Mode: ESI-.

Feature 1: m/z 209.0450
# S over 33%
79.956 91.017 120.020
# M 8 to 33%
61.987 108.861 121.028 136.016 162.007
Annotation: Best ion formula, uncertain: C10H9O5-. RT 199 s. Collision energy 60.

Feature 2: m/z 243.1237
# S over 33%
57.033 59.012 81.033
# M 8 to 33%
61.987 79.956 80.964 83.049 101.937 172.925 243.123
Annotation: Best ion formula, uncertain: C12H19O5-. This scan alone may not settle the call. Some main peaks are unassigned, so the spectrum may be mixed. RT 201 s. Collision energy 60.

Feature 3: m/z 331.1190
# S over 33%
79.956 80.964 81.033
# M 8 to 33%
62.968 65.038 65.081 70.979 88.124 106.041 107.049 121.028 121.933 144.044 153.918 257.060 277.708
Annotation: Best ion formula, uncertain: C18H19O6-. This ion alone may not settle the call. Some main peaks are unassigned, so the spectrum may be mixed. RT 201 s. Collision energy 60.

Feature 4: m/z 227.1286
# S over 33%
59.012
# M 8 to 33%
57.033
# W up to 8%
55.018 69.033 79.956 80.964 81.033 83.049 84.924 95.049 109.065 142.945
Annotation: Best ion formula, uncertain: C12H19O4-. RT 203 s. Collision energy 60.

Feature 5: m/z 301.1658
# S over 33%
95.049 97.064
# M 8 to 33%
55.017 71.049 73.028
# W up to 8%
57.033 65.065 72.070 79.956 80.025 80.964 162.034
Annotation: Ion C15H25O6-, likely [M-H]- of C15H26O6; structure open. RT 203 s. Collision energy 60.

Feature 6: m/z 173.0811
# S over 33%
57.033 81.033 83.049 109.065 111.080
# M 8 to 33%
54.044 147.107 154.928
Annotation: Ion C8H13O4-, likely [M-H]- of C8H14O4; structure open. RT 204 s. Collision energy 60.

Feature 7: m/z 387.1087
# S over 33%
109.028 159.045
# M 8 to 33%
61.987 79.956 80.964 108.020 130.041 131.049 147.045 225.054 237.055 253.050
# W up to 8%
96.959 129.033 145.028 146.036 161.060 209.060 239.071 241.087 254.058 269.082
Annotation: Ion formula C20H19O8-; adduct and structure open. This ion alone may not settle the call. RT 206 s. Collision energy 60.

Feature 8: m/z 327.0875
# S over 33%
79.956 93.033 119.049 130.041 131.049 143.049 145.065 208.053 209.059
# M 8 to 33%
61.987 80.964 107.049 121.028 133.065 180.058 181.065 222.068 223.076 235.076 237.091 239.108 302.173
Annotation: Ion formula C18H15O6-; adduct and structure open. RT 206 s. Collision energy 60.

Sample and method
Instrument: Thermo Q Exactive Orbitrap
Run type: pooled QC
This injection: material: Feces; chromatography: Reversed phase; ACQUITY UPLC HSS T3 (100 x 2.1mm, 1.8um); duration: 2 weeks
Study: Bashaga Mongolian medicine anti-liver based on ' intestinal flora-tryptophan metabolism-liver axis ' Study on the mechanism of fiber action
